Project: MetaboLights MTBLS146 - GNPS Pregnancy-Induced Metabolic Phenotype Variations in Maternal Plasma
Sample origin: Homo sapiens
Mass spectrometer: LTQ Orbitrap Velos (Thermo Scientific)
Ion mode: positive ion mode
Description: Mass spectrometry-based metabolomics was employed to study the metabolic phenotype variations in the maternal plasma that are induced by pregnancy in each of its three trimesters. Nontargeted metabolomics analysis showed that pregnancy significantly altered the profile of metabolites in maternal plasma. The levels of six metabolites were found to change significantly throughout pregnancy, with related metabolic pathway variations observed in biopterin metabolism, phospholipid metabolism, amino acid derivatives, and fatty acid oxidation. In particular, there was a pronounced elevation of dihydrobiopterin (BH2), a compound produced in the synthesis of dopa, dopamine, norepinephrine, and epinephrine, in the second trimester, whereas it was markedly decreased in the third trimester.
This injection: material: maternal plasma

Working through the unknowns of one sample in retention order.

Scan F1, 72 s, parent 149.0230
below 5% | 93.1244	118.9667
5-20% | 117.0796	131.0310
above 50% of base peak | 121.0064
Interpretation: Tentative composition C8H5O3+. A better scan would help confirm this. Much of the strong signal is not assigned to this ion.

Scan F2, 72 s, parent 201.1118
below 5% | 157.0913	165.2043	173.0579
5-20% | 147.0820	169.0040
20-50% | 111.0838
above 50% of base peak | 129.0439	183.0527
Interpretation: Tentative composition C10H17O4+. A better scan would help confirm this. Much of the strong signal is not assigned to this ion.

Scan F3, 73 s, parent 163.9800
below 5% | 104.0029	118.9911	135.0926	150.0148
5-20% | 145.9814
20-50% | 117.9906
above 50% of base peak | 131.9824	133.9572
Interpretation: Likely inorganic or metal-containing ion. A better scan would help confirm this.

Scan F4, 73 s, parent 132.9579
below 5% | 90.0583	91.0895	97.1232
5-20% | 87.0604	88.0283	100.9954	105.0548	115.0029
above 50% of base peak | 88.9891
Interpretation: Likely inorganic or metal-containing ion. A better scan would help confirm this.

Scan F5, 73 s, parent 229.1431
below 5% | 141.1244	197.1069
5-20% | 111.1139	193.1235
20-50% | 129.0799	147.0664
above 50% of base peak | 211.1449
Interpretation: Tentative composition C12H21O4+. A better scan would help confirm this. Much of the strong signal is not assigned to this ion.

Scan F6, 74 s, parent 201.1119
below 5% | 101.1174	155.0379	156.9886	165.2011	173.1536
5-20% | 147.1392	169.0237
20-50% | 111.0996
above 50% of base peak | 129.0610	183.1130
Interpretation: Tentative composition C10H17O4+. A better scan would help confirm this. Much of the strong signal is not assigned to this ion.

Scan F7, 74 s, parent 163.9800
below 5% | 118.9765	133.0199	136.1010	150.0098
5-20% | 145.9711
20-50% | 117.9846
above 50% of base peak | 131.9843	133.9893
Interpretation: Likely inorganic or metal-containing ion. A better scan would help confirm this.

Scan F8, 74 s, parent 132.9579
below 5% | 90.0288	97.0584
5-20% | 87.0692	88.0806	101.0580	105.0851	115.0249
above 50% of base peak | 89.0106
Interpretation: Likely inorganic or metal-containing ion. A better scan would help confirm this.
